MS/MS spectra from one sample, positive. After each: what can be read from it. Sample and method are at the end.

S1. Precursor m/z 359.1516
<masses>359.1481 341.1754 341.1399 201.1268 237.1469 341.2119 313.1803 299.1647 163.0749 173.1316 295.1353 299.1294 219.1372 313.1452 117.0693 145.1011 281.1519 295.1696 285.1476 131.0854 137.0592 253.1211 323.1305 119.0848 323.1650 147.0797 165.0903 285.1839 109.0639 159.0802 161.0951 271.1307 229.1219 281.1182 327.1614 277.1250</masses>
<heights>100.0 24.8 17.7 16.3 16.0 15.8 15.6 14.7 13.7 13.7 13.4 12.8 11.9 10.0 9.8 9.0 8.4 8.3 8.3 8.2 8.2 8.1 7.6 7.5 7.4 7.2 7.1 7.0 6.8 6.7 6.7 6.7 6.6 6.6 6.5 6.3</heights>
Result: Neutral losses: H2O to 341.1399, CH2O2 to 313.1452, C2H4O2 to 299.1294, CH2O2 + H2O to 295.1353. Small ions: 173.1316 C13H17+, 165.0903 C10H13O2+, 145.1011 C11H13+, 137.0592 C8H9O2+, 131.0854 C10H11+, 119.0848 C9H11+, 117.0693 C9H9+, 109.0639 C7H9O+. Elutes at 6.7 min.

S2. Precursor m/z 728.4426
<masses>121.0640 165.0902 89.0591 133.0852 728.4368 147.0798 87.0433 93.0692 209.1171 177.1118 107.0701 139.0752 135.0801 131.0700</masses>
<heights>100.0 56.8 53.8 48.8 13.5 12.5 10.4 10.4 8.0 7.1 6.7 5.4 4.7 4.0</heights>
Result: Tentatively OCCOCCOCCOCCOCCOCCOCCOCCOCCOCCOCCOCCOCCOCCOc1ccccc1 (C34H62O15, [M+NH4]+). Elutes at 6.7 min.
Annotated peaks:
- m/z 728.4368 precursor
- m/z 209.1171 C12H17O3+
- m/z 177.1118 C8H17O4+
- m/z 165.0902 C10H13O2+
- m/z 147.0798 C10H11O+
- m/z 139.0752 C8H11O2+
- m/z 135.0801 C9H11O+
- m/z 133.0852 C6H13O3+
- m/z 131.0700 C6H11O3+
- m/z 121.0640 C8H9O+
- m/z 107.0701 C4H11O3+
- m/z 93.0692 C7H9+
- m/z 89.0591 C4H9O2+
- m/z 87.0433 C4H7O2+
Chance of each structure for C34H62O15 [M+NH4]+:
- OCCOCCOCCOCCOCCOCCOCCOCCOCCOCCOCCOCCOCCOCCOc1ccccc1: 62%
- other: 38%

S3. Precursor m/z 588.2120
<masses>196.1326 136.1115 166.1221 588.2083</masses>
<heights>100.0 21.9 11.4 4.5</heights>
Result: Formula candidates: C22H38NO17+ (95% of fragment height). If C22H38NO17+: fragment formulas: 196.1326 C11H18NO2+, 166.1221 C10H16NO+, 136.1115 C9H14N+. Elutes at 6.7 min.

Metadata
Source given for the study: environmental samples
MS platform: LTQ Orbitrap Elite
Preparation in this study: Seawater dissolved organic matter extracted by PPL solid-phase extraction; DDA LC-MS/MS in positive mode on an LTQ Orbitrap Elite.
Setting: coastal pier, diel sampling
Method: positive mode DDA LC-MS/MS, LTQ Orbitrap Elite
Extract: PPL solid-phase extraction
Material: seawater dissolved organic matter
Title: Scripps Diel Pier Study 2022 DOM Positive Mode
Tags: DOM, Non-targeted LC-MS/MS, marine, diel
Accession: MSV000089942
